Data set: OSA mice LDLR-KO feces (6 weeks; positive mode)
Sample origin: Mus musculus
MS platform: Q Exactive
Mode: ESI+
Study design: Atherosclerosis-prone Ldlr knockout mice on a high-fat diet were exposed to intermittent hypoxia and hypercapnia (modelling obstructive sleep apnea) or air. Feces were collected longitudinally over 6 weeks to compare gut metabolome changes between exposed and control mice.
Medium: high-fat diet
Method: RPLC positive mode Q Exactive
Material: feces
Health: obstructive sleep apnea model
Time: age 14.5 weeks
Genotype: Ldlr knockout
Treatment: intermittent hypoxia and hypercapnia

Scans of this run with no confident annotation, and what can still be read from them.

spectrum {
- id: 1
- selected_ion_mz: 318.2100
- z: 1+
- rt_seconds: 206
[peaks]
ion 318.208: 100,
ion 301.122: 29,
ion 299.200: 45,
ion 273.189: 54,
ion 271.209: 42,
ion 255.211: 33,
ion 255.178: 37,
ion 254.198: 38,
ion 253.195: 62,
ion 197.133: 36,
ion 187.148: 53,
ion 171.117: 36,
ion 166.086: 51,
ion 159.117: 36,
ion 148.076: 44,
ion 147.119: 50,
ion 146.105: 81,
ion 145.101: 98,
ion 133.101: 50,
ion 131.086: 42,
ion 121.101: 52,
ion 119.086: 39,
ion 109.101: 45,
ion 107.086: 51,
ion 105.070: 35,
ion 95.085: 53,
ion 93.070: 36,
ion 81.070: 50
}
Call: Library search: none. No formula scored well. Neutral losses: CH3NO to 273.189. Low-mass fragments fit 109.101 C8H13+, 107.086 C8H11+, 105.070 C8H9+, 95.085 C7H11+, 93.070 C7H9+, 81.070 C6H9+.

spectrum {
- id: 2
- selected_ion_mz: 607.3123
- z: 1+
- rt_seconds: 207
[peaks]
ion 484.242: 9 [C26H34N3O6+],
ion 483.232: 4,
ion 482.229: 10,
ion 466.232: 3,
ion 465.224: 3,
ion 360.163: 4,
ion 359.160: 19 [C19H23N2O5+],
ion 358.159: 5 [C15H24N3O7+],
ion 331.170: 3,
ion 318.152: 9,
ion 317.149: 40 [C17H21N2O4+],
ion 315.133: 7,
ion 303.169: 13 [C17H23N2O3+],
ion 302.157: 18,
ion 301.154: 100 [C17H21N2O3+],
ion 299.139: 3,
ion 287.138: 13 [C16H19N2O3+],
ion 286.130: 4,
ion 273.164: 3,
ion 257.133: 5,
ion 180.102: 16 [C10H14NO2+],
ion 166.086: 9 [C9H12NO2+],
ion 164.070: 4,
ion 126.022: 3,
ion 124.076: 5 [C7H10NO+],
ion 120.082: 3,
ion 86.096: 7 [C5H12N+],
ion 70.065: 4 [C4H8N+]
}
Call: Ion C33H43N4O7+, likely [M+H]+ of C33H42N4O7; structure open. Class: Tetrapyrroles and derivatives.

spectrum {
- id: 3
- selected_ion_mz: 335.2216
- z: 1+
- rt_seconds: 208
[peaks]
ion 335.222: 9 [C20H31O4+ precursor],
ion 317.216: 8,
ion 305.210: 19 [C19H29O3+],
ion 289.215: 16 [C19H29O2+],
ion 287.200: 14 [C19H27O2+],
ion 271.205: 15 [C19H27O+],
ion 261.148: 14 [C16H21O3+],
ion 259.205: 23 [C18H27O+],
ion 253.195: 10 [C19H25+],
ion 241.195: 11 [C18H25+],
ion 209.133: 7,
ion 208.097: 7,
ion 193.123: 9 [C12H17O2+],
ion 184.097: 10,
ion 166.095: 8,
ion 165.091: 100 [C10H13O2+],
ion 164.070: 10,
ion 159.117: 8 [C12H15+],
ion 147.117: 10 [C11H15+],
ion 138.091: 7,
ion 133.101: 8 [C10H13+],
ion 121.101: 8 [C9H13+],
ion 119.086: 7 [C9H11+],
ion 109.101: 12 [C8H13+],
ion 107.085: 7 [C8H11+],
ion 95.086: 13 [C7H11+],
ion 93.070: 7 [C7H9+],
ion 81.070: 9 [C6H9+]
}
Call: Ion C20H31O4+, likely [M+H]+ of C20H30O4; structure open.

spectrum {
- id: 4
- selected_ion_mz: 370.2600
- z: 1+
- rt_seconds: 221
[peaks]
ion 353.247: 100,
ion 335.237: 33,
ion 317.217: 55,
ion 299.200: 15 [C20H27O2+],
ion 275.200: 36 [C18H27O2+],
ion 271.209: 20,
ion 259.169: 14 [C17H23O2+],
ion 253.194: 22 [C19H25+],
ion 211.149: 23,
ion 209.117: 36 [C12H17O3+],
ion 197.133: 16 [C15H17+],
ion 173.132: 16 [C13H17+],
ion 171.117: 16 [C13H15+],
ion 161.132: 15 [C12H17+],
ion 159.117: 32 [C12H15+],
ion 157.101: 23 [C12H13+],
ion 147.117: 24 [C11H15+],
ion 145.101: 26 [C11H13+],
ion 135.117: 19 [C10H15+],
ion 133.101: 22 [C10H13+],
ion 131.086: 15 [C10H11+],
ion 121.101: 31 [C9H13+],
ion 119.086: 19 [C9H11+],
ion 109.101: 22 [C8H13+],
ion 107.086: 27 [C8H11+],
ion 105.070: 19 [C8H9+],
ion 95.085: 43 [C7H11+],
ion 81.070: 22 [C6H9+]
}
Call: Ion C20H36NO5+, likely [M+NH4]+ of C20H32O5; structure open.

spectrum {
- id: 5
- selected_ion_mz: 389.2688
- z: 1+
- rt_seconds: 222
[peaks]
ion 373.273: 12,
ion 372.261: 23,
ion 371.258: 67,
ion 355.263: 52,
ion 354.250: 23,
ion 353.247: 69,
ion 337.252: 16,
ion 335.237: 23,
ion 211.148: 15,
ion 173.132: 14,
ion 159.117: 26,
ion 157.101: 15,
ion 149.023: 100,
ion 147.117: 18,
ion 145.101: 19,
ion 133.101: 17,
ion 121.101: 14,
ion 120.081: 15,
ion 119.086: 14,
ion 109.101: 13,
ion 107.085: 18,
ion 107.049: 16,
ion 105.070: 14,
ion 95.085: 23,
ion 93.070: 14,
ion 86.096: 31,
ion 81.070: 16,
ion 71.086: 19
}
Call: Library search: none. No formula scored well. Neutral losses: H2O to 371.258, 2 H2O to 353.247, 3 H2O to 335.237. Low-mass fragments fit 159.117 C12H15+, 157.101 C12H13+, 147.117 C11H15+, 145.101 C11H13+, 133.101 C10H13+, 121.101 C9H13+, 120.081 C8H10N+, 119.086 C9H11+, 109.101 C8H13+, 107.085 C8H11+, 105.070 C8H9+, 95.085 C7H11+, 93.070 C7H9+, 86.096 C5H12N+, 81.070 C6H9+, 71.086 C5H11+.

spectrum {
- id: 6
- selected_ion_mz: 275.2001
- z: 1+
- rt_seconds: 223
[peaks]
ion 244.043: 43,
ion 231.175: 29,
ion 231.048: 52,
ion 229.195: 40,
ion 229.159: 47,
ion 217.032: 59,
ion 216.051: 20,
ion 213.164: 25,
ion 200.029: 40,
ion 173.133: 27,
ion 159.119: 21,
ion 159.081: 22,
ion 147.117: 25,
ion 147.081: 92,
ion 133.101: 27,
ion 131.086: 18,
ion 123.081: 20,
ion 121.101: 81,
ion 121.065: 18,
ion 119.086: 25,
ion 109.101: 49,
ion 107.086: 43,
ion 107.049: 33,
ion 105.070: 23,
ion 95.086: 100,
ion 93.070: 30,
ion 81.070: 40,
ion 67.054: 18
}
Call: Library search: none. No formula scored well. Neutral losses: CH2O2 to 229.195, C2H6O to 229.159. Low-mass fragments fit 173.133 C13H17+, 147.117 C11H15+, 133.101 C10H13+, 131.086 C10H11+, 121.101 C9H13+, 119.086 C9H11+, 109.101 C8H13+, 107.086 C8H11+, 105.070 C8H9+, 95.086 C7H11+, 93.070 C7H9+, 81.070 C6H9+, 67.054 C5H7+.

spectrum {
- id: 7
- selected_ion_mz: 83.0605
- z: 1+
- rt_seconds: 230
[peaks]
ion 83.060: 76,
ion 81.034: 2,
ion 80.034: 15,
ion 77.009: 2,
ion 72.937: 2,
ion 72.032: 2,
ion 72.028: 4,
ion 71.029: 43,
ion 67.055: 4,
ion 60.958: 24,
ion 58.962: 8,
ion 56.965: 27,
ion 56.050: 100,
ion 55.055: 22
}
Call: Ion formula C4H7N2+; adduct and structure open. This scan alone may not settle the call.

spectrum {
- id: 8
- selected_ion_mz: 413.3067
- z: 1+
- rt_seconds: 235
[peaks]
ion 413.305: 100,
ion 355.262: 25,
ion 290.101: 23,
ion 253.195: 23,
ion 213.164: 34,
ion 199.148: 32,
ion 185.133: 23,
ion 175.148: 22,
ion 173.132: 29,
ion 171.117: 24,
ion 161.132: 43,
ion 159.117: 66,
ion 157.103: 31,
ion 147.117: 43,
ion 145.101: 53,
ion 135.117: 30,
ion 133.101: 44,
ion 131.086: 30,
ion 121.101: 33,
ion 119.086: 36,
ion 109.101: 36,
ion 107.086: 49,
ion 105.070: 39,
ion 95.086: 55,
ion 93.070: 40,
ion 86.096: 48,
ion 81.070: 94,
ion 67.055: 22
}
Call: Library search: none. No formula scored well. Low-mass fragments fit 159.117 C12H15+, 147.117 C11H15+, 145.101 C11H13+, 135.117 C10H15+, 133.101 C10H13+, 131.086 C10H11+, 121.101 C9H13+, 119.086 C9H11+, 109.101 C8H13+, 107.086 C8H11+, 105.070 C8H9+, 95.086 C7H11+, 93.070 C7H9+, 86.096 C5H12N+, 81.070 C6H9+, 67.055 C5H7+.

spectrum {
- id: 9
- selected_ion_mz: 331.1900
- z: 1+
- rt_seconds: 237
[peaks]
ion 331.190: 36 [C20H27O4+ precursor],
ion 315.195: 28,
ion 313.179: 25 [C20H25O3+],
ion 287.200: 24 [C19H27O2+],
ion 286.187: 27,
ion 285.184: 91 [C19H25O2+],
ion 269.189: 37 [C19H25O+],
ion 267.174: 33 [C19H23O+],
ion 239.179: 34 [C18H23+],
ion 211.148: 16 [C16H19+],
ion 203.107: 23 [C13H15O2+],
ion 193.122: 18 [C12H17O2+],
ion 191.020: 55,
ion 183.117: 13 [C14H15+],
ion 157.101: 19 [C12H13+],
ion 147.117: 31 [C11H15+],
ion 147.081: 22 [C10H11O+],
ion 145.101: 13 [C11H13+],
ion 133.101: 18 [C10H13+],
ion 126.022: 13,
ion 125.060: 100 [C7H9O2+],
ion 119.086: 13 [C9H11+],
ion 109.101: 29 [C8H13+],
ion 107.086: 20 [C8H11+],
ion 97.065: 18 [C6H9O+],
ion 95.085: 25 [C7H11+],
ion 93.070: 14 [C7H9+],
ion 81.070: 17 [C6H9+]
}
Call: Ion C20H27O4+, likely [M+H]+ of C20H26O4; structure open.

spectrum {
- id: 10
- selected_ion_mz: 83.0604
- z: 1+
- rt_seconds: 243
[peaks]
ion 83.060: 74 [C4H7N2+ precursor],
ion 80.035: 7,
ion 74.097: 3,
ion 72.029: 7,
ion 71.029: 31,
ion 67.055: 2,
ion 60.958: 15,
ion 60.045: 2,
ion 59.050: 2,
ion 58.962: 4,
ion 57.071: 2,
ion 56.965: 29,
ion 56.050: 100 [C3H6N+],
ion 55.055: 14
}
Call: [M+H]+ of C4H6N2; best candidate, uncertain: Fomepizole, Cc1cn[nH]c1. This scan alone may not settle the call.
Possible structures for C4H6N2 [M+H]+ (probability): Fomepizole, Cc1cn[nH]c1 62% | 4-methylimidazole, Cc1cnc[nH]1 6% | none of these 32%

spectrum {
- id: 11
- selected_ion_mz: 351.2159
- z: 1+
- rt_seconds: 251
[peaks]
ion 351.215: 30 [C20H31O5+ precursor],
ion 334.204: 31,
ion 333.205: 19 [C20H29O4+],
ion 305.211: 43 [C19H29O3+],
ion 299.205: 16,
ion 289.215: 48 [C19H29O2+],
ion 287.200: 41 [C19H27O2+],
ion 271.210: 37,
ion 271.174: 16,
ion 269.189: 29 [C19H25O+],
ion 253.195: 17 [C19H25+],
ion 221.154: 26 [C14H21O2+],
ion 175.148: 20 [C13H19+],
ion 159.117: 22 [C12H15+],
ion 149.133: 17 [C11H17+],
ion 147.117: 18 [C11H15+],
ion 145.101: 25 [C11H13+],
ion 135.117: 25 [C10H15+],
ion 133.101: 20 [C10H13+],
ion 126.022: 100,
ion 121.101: 37 [C9H13+],
ion 119.086: 17 [C9H11+],
ion 109.101: 26 [C8H13+],
ion 107.086: 25 [C8H11+],
ion 95.085: 30 [C7H11+],
ion 93.070: 17 [C7H9+],
ion 81.070: 21 [C6H9+],
ion 69.070: 15 [C5H9+]
}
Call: Ion formula C20H31O5+; adduct and structure open.

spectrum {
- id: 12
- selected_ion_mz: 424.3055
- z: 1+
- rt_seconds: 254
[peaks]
ion 407.281: 7 [C24H39O5+],
ion 390.272: 8,
ion 389.268: 23 [C24H37O4+],
ion 372.261: 23,
ion 371.258: 78 [C24H35O3+],
ion 355.260: 9,
ion 354.250: 33,
ion 353.247: 100 [C24H33O2+],
ion 343.263: 5 [C23H35O2+],
ion 336.240: 7,
ion 335.236: 23 [C24H31O+],
ion 317.226: 6,
ion 245.153: 6,
ion 225.163: 6 [C17H21+],
ion 211.148: 8 [C16H19+],
ion 197.133: 6 [C15H17+],
ion 173.132: 5 [C13H17+],
ion 159.117: 13 [C12H15+],
ion 157.101: 13 [C12H13+],
ion 147.117: 7 [C11H15+],
ion 145.101: 9 [C11H13+],
ion 135.117: 7 [C10H15+],
ion 133.101: 6 [C10H13+],
ion 121.101: 6 [C9H13+],
ion 107.085: 6 [C8H11+],
ion 105.070: 6 [C8H9+],
ion 95.085: 10 [C7H11+],
ion 81.070: 9 [C6H9+]
}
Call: Likely 3-Dehydrocholic acid, CC(CCC(=O)O)C1CCC2C3C(O)CC4CC(=O)CCC4(C)C3CC(O)C12C or a close isomer (C24H38O5, [M+NH4]+).
Possible structures for C24H38O5 [M+NH4]+ (probability): 3-Dehydrocholic acid, CC(CCC(=O)O)C1CCC2C3C(O)CC4CC(=O)CCC4(C)C3CC(O)C12C 38% | none of these 62%

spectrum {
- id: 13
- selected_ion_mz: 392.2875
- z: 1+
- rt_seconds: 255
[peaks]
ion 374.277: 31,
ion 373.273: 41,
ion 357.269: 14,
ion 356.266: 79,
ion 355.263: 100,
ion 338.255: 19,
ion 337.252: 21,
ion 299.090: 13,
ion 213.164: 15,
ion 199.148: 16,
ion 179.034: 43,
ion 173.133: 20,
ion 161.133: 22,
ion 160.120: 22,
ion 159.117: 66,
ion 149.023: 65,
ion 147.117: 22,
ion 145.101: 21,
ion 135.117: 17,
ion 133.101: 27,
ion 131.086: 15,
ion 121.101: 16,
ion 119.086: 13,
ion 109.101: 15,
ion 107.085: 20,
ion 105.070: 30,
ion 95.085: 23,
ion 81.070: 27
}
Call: Ion C24H39O4+, likely [M+H]+ of C24H38O4; structure open. The selected precursor is its M+1 isotope peak.

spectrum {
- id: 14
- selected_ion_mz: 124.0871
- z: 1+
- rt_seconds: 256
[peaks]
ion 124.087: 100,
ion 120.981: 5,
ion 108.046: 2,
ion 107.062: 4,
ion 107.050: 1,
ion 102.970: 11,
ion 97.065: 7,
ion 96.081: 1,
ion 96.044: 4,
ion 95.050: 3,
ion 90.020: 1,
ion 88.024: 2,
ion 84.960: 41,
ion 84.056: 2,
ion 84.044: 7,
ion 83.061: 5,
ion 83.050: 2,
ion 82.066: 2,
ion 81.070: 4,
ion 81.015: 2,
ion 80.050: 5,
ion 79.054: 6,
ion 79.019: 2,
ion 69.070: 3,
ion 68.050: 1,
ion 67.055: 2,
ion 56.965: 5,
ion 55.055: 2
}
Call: Best ion formula, uncertain: C6H10N3+. The call may need more than this one scan.

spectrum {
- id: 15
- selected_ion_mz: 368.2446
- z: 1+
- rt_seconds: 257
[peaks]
ion 333.213: 27,
ion 318.215: 23,
ion 317.211: 100,
ion 305.210: 53 [C19H29O3+],
ion 288.206: 23,
ion 287.200: 67 [C19H27O2+],
ion 271.206: 40 [C19H27O+],
ion 269.190: 39 [C19H25O+],
ion 244.973: 71,
ion 217.159: 38 [C15H21O+],
ion 193.123: 39 [C12H17O2+],
ion 173.133: 31 [C13H17+],
ion 167.109: 27,
ion 159.119: 27,
ion 148.050: 72,
ion 147.117: 36 [C11H15+],
ion 147.044: 29 [C9H7O2+],
ion 145.101: 32 [C11H13+],
ion 133.103: 28,
ion 125.060: 25 [C7H9O2+],
ion 121.103: 35 [C9H13+],
ion 119.086: 24 [C9H11+],
ion 109.101: 37 [C8H13+],
ion 107.086: 42 [C8H11+],
ion 105.070: 25 [C8H9+],
ion 95.086: 37 [C7H11+],
ion 93.070: 26 [C7H9+],
ion 81.070: 37 [C6H9+]
}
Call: Ion C20H34NO5+, likely [M+NH4]+ of C20H30O5; structure open.

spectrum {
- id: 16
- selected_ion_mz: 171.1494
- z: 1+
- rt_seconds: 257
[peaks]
ion 171.149: 100 [C9H19N2O+ precursor],
ion 156.094: 2,
ion 155.072: 2,
ion 150.014: 13,
ion 148.977: 8,
ion 143.087: 4,
ion 132.005: 2,
ion 131.086: 2,
ion 130.967: 2,
ion 126.092: 1,
ion 126.056: 2,
ion 122.020: 7,
ion 112.077: 2,
ion 111.045: 2,
ion 109.102: 5 [C8H13+],
ion 107.087: 1,
ion 95.050: 1,
ion 90.075: 2,
ion 89.071: 80 [C3H9N2O+],
ion 88.953: 1,
ion 86.097: 3 [C5H12N+],
ion 83.086: 20 [C6H11+],
ion 83.050: 1,
ion 72.045: 51 [C3H6NO+],
ion 69.070: 6 [C5H9+],
ion 67.055: 6 [C5H7+],
ion 57.071: 1,
ion 55.055: 9 [C4H7+]
}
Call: [M+H]+ of C9H18N2O; best candidate, uncertain: 3-Cyclohexyl-1,1-dimethylurea, CN(C)C(=O)NC1CCCCC1.
Possible structures for C9H18N2O [M+H]+ (probability): 3-Cyclohexyl-1,1-dimethylurea, CN(C)C(=O)NC1CCCCC1 62% | none of these 38%

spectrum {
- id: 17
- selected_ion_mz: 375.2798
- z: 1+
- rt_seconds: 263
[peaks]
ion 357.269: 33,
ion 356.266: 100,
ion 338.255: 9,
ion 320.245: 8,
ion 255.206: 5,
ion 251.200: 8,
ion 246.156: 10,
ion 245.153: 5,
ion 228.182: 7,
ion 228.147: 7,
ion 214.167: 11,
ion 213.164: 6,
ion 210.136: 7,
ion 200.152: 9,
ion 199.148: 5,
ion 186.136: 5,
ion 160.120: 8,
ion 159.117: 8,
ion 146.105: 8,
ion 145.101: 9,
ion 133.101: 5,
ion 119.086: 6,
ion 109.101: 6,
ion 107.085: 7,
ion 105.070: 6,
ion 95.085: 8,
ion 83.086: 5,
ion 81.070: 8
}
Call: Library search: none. No formula scored well. Low-mass fragments fit 159.117 C12H15+, 145.101 C11H13+, 119.086 C9H11+, 109.101 C8H13+, 107.085 C8H11+, 105.070 C8H9+, 95.085 C7H11+, 81.070 C6H9+.

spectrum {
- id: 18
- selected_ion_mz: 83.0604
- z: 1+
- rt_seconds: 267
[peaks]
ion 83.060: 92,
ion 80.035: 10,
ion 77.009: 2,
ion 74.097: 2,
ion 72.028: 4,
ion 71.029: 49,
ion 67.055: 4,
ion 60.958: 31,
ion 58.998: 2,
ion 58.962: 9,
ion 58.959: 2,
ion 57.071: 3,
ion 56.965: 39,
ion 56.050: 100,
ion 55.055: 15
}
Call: Ion formula C4H7N2+; adduct and structure open. This scan alone may not settle the call.

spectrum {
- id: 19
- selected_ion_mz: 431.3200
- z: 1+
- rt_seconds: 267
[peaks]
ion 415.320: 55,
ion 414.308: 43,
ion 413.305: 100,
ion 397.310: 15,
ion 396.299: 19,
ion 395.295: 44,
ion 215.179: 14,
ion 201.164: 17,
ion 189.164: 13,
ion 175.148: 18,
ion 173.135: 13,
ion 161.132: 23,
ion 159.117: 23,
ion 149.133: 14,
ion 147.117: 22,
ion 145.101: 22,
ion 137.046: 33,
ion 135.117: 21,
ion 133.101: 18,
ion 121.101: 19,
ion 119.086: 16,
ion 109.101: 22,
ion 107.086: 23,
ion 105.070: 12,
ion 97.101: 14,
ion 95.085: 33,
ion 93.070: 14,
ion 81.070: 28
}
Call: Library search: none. No formula scored well. Low-mass fragments fit 161.132 C12H17+, 149.133 C11H17+, 147.117 C11H15+, 145.101 C11H13+, 135.117 C10H15+, 133.101 C10H13+, 121.101 C9H13+, 119.086 C9H11+, 109.101 C8H13+, 107.086 C8H11+, 105.070 C8H9+, 97.101 C7H13+, 95.085 C7H11+, 93.070 C7H9+, 81.070 C6H9+.
